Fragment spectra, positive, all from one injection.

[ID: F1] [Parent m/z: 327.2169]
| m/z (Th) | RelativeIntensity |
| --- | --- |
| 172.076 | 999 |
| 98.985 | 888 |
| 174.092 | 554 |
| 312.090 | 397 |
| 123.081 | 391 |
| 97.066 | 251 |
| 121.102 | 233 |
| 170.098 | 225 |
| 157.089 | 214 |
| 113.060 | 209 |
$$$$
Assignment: The ion is C18H31O5+. This ion alone may not settle the call. Much of the strong signal is not assigned to this ion. It comes off at 19.7 min.

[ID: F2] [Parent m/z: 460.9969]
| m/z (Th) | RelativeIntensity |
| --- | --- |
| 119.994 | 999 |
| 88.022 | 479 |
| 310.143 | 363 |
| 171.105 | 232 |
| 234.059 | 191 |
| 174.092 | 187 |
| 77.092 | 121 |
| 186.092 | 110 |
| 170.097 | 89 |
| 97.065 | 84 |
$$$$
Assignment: Fragments with one fitting formula: 97.065 C6H9O+. No confident formula. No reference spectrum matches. It comes off at 19.7 min.

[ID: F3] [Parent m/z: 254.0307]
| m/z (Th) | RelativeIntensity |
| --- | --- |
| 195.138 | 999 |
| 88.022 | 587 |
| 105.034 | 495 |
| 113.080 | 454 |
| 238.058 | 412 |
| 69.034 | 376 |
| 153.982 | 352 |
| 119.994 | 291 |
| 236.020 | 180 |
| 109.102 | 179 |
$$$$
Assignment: Mass differences fit H2O to 236.020. Fragments with one fitting formula: 69.034 C4H5O+. No confident formula. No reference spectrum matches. It comes off at 19.7 min.

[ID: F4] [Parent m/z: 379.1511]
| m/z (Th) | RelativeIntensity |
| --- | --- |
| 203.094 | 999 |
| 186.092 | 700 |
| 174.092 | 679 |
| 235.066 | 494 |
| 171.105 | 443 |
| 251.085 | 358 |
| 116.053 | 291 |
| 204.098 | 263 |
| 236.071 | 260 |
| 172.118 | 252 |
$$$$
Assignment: Ranked ion formulas (unconfirmed): C19H27N2O2S2+ (79% of fragment height). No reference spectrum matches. It comes off at 19.7 min.

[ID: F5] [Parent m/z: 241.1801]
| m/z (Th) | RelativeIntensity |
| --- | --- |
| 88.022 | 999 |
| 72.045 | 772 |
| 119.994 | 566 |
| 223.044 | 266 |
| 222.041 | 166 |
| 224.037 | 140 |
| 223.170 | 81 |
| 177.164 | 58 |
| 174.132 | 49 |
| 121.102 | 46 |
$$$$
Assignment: Likely formula C14H24O3 ([M+H]+, ion C14H25O3+). Much of the strong signal is not assigned to this ion. It comes off at 19.7 min.

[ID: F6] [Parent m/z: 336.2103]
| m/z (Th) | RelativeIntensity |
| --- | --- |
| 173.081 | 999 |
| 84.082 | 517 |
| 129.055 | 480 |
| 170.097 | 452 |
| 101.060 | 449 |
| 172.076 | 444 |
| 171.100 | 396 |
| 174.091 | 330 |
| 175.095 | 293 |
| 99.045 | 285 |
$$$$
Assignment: Fragments with one fitting formula: 129.055 C6H9O3+, 101.060 C5H9O2+, 99.045 C5H7O2+, 84.082 C5H10N+. No confident formula. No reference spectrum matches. It comes off at 19.7 min.

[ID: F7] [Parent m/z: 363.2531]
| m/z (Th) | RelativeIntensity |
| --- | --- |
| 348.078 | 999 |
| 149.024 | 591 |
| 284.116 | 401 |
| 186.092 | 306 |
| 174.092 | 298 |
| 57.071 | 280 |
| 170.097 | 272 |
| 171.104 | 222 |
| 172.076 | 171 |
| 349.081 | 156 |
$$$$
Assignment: The ion is C22H35O4+. A better scan would help confirm this. It comes off at 19.7 min.

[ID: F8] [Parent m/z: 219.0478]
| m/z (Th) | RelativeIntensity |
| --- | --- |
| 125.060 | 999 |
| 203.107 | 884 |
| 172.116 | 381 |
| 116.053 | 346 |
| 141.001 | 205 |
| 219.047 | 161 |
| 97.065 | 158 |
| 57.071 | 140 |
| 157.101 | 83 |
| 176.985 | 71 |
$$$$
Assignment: Tentative composition C12H11O2S+. This ion alone may not settle the call. It comes off at 19.7 min.

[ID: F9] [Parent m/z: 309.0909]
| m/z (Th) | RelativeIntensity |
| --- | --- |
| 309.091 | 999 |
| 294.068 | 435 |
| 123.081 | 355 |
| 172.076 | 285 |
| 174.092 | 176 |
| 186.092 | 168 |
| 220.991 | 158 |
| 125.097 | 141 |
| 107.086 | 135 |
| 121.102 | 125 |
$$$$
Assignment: Ranked ion formulas (unconfirmed): C14H17N2O4S+ (96% of fragment height). Top candidate: [M+H]+ of C14H16N2O4S. If C14H17N2O4S+: peaks explained: 186.092 C12H12NO+, 172.076 C11H10NO+, 125.097 C8H13O+, 123.081 C8H11O+, 121.102 C9H13+, 107.086 C8H11+. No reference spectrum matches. It comes off at 19.8 min.

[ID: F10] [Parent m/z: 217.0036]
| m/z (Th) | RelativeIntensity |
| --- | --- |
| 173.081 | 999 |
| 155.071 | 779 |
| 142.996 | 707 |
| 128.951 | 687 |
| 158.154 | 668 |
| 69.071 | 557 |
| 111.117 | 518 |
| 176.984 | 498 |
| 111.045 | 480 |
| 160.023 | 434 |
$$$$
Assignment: Reads as inorganic or metal-containing ion. It comes off at 19.8 min.

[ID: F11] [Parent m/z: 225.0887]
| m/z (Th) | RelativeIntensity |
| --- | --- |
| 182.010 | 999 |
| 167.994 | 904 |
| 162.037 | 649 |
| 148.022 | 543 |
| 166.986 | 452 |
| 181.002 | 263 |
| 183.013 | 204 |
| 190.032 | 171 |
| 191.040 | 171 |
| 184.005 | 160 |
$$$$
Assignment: The ion is C13H14NaO2+. This ion alone may not settle the call. It comes off at 19.8 min.

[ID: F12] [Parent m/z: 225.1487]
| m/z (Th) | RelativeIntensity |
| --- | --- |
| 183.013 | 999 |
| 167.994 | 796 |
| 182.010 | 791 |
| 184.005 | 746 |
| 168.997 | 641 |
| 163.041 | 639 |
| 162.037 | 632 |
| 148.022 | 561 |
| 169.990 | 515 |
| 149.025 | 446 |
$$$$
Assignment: No confident formula. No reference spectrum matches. It comes off at 19.8 min.

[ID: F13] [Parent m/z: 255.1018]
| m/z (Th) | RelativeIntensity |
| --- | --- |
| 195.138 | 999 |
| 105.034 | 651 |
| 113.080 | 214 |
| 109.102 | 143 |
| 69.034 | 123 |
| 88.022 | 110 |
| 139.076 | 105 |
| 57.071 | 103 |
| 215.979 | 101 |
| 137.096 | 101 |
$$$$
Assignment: Fragments with one fitting formula: 69.034 C4H5O+, 57.071 C4H9+. No confident formula. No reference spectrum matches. It comes off at 19.8 min.

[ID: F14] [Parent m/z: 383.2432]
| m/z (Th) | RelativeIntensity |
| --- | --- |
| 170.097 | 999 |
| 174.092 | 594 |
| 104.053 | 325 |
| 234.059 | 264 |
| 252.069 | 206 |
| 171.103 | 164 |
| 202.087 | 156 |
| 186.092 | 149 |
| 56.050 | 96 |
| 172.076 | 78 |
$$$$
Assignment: Fragments with one fitting formula: 56.050 C3H6N+. No confident formula. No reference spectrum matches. It comes off at 19.8 min.

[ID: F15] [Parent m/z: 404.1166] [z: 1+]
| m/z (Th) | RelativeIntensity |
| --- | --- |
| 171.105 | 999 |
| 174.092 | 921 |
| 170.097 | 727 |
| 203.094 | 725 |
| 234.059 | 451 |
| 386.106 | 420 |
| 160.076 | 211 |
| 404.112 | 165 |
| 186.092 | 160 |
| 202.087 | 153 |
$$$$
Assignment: Tentative composition C20H22NO6S+. It comes off at 19.8 min.
Peaks: m/z 386.106 C20H20NO5S+ | m/z 234.059 C12H12NO2S+ | m/z 203.094 C12H13NO2+• | m/z 202.087 C12H12NO2+ | m/z 186.092 C12H12NO+ | m/z 160.076 C10H10NO+

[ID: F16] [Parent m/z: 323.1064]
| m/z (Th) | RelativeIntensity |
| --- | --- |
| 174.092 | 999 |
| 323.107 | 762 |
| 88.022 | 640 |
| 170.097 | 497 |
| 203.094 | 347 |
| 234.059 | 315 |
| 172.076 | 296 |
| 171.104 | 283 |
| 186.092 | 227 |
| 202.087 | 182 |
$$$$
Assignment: Tentative composition C15H19N2O4S+. This spectrum alone may not be enough to confirm it. It comes off at 19.8 min.
Peaks: m/z 323.107 C15H19N2O4S+ (precursor) | m/z 234.059 C12H12NO2S+ | m/z 203.094 C12H13NO2+• | m/z 202.087 C12H12NO2+ | m/z 186.092 C12H12NO+ | m/z 172.076 C11H10NO+ | m/z 88.022 C3H6NS+
Candidates for C15H18N2O4S [M+H]+, with the chance of each: CN(C)c1cccc2c(S(=O)(=O)N(C)CC(=O)O)cccc12 22% | CC(NS(=O)(=O)c1cccc2c(N(C)C)cccc12)C(=O)O 10% | none of these 68%

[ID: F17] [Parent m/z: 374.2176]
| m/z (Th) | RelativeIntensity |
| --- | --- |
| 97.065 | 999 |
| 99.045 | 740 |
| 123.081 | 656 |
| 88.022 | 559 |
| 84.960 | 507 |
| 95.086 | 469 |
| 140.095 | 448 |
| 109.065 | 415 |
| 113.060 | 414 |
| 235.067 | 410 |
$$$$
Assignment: Fragments with one fitting formula: 123.081 C8H11O+, 113.060 C6H9O2+, 109.065 C7H9O+, 99.045 C5H7O2+, 97.065 C6H9O+, 95.086 C7H11+. No confident formula. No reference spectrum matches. It comes off at 19.8 min.

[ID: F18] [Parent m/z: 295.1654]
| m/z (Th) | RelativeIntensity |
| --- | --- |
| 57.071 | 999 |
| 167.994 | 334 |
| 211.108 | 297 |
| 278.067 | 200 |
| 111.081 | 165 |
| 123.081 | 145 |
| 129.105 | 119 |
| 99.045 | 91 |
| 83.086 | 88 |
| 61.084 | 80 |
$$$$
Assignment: Fragments with one fitting formula: 123.081 C8H11O+, 111.081 C7H11O+, 99.045 C5H7O2+, 83.086 C6H11+, 57.071 C4H9+. No confident formula. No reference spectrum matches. It comes off at 19.8 min.

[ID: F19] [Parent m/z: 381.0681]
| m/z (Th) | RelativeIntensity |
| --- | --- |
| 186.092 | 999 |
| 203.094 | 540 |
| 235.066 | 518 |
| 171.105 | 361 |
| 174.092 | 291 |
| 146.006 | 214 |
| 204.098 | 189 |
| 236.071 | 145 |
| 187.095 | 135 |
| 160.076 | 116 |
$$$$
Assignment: No confident formula. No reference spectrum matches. It comes off at 19.8 min.

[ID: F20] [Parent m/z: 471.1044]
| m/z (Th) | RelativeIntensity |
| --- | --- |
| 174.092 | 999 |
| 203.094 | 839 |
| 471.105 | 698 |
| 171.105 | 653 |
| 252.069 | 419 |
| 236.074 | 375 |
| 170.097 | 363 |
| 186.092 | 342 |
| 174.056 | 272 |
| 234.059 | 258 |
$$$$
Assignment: Ranked ion formulas (unconfirmed): C14H25N4O10P2+ (93% of fragment height). Top candidate: [M+H]+ of C14H24N4O10P2. If C14H25N4O10P2+: main product ions: 203.094 C10H11N4O+, 186.092 C12H12NO+. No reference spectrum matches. It comes off at 19.8 min.

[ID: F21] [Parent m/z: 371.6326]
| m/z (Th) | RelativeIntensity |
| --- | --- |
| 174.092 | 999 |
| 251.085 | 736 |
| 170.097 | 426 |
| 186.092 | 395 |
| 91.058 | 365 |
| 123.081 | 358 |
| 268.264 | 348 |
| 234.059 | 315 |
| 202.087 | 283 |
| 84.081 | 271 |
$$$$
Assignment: Fragments with one fitting formula: 123.081 C8H11O+, 84.081 C5H10N+. No confident formula. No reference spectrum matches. It comes off at 19.8 min.

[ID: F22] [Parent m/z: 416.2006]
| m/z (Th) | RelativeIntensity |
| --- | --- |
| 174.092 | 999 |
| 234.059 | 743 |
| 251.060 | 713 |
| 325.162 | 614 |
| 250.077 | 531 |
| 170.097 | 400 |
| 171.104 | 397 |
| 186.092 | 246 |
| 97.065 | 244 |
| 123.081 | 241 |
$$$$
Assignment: Fragments with one fitting formula: 123.081 C8H11O+, 97.065 C6H9O+. No confident formula. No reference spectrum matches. It comes off at 19.8 min.

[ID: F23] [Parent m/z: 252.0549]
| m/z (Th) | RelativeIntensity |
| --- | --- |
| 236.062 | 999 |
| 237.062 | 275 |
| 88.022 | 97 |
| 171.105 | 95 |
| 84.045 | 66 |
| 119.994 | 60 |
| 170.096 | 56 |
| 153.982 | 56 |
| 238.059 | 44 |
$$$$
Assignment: Fragments with one fitting formula: 84.045 C4H6NO+. No confident formula. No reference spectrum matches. It comes off at 19.8 min.

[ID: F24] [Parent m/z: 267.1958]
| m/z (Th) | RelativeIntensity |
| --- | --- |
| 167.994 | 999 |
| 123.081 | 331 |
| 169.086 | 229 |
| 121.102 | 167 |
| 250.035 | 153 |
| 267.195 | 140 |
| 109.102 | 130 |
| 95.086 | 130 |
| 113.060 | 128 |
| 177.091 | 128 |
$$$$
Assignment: Tentative composition C16H27O3+. It comes off at 19.8 min.
Peaks: m/z 267.195 C16H27O3+ (precursor) | m/z 169.086 C9H13O3+ | m/z 123.081 C8H11O+ | m/z 121.102 C9H13+ | m/z 113.060 C6H9O2+ | m/z 109.102 C8H13+ | m/z 95.086 C7H11+

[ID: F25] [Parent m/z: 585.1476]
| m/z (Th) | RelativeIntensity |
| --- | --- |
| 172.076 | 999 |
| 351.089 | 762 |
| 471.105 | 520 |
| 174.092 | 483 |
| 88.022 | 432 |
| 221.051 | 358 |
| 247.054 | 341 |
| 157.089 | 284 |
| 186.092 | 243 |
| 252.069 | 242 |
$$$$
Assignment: No confident formula. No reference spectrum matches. It comes off at 19.8 min.

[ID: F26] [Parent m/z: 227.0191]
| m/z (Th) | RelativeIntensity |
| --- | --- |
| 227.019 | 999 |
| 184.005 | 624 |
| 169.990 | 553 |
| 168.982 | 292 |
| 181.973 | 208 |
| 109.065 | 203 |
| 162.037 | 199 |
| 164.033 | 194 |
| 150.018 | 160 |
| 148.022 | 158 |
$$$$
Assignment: No confident formula. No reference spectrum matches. It comes off at 19.8 min.

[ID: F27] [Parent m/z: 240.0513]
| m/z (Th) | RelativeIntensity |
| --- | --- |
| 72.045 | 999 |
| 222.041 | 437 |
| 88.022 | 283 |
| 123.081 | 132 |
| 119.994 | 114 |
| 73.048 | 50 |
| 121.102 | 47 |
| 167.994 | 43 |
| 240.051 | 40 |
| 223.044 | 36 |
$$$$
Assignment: Likely formula C11H13NOS2 ([M+H]+, ion C11H14NOS2+). A better scan would help confirm this. It comes off at 19.8 min.
Peaks: m/z 240.051 C11H14NOS2+ (precursor) | m/z 222.041 C11H12NS2+ | m/z 167.994 C7H6NS2+ | m/z 123.081 C8H11O+ | m/z 121.102 C9H13+ | m/z 119.994 C3H6NS2+ | m/z 88.022 C3H6NS+ | m/z 72.045 C3H6NO+
Candidates for C11H13NOS2 [M+H]+, with the chance of each: 3-(1,3-benzothiazol-2-ylsulfanyl)butan-2-ol, CC(O)C(C)Sc1nc2ccccc2s1 20% | 1-(1,3-benzothiazol-2-ylsulfanyl)butan-2-ol, CCC(O)CSc1nc2ccccc2s1 14% | 4-(1,3-benzothiazol-2-ylsulfanyl)butan-2-ol, CC(O)CCSc1nc2ccccc2s1 4% | none of these 62%

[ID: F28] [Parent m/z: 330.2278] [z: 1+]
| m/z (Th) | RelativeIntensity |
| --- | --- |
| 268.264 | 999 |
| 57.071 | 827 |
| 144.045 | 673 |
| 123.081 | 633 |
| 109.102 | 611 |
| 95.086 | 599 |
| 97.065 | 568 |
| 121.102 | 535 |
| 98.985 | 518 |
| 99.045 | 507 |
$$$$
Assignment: Tentative composition C17H32NO5+. It comes off at 19.8 min.
Peaks: m/z 123.081 C8H11O+ | m/z 121.102 C9H13+ | m/z 109.102 C8H13+ | m/z 99.045 C5H7O2+ | m/z 97.065 C6H9O+ | m/z 95.086 C7H11+ | m/z 57.071 C4H9+

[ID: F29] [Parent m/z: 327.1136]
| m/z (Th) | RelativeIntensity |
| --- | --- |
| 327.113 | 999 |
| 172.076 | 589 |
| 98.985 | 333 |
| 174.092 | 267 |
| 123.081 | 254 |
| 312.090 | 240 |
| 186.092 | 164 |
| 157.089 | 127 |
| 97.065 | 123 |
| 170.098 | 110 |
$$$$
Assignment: Fragments with one fitting formula: 123.081 C8H11O+, 97.065 C6H9O+. No confident formula. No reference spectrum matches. It comes off at 19.8 min.

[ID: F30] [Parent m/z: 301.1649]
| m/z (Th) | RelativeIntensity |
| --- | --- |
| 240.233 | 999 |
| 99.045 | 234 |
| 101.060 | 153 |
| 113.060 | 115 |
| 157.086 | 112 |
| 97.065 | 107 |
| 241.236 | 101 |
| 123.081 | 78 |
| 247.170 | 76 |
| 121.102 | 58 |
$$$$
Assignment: Tentative composition C15H25O6+. This ion alone may not settle the call. Much of the strong signal is not assigned to this ion. It comes off at 19.8 min.

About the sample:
Source given for the study: environmental samples
Study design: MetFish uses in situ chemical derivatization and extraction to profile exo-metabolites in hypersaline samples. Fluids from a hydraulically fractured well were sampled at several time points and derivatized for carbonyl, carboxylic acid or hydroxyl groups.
Method: amino acid targeted analysis
Material: fracking fluid
Data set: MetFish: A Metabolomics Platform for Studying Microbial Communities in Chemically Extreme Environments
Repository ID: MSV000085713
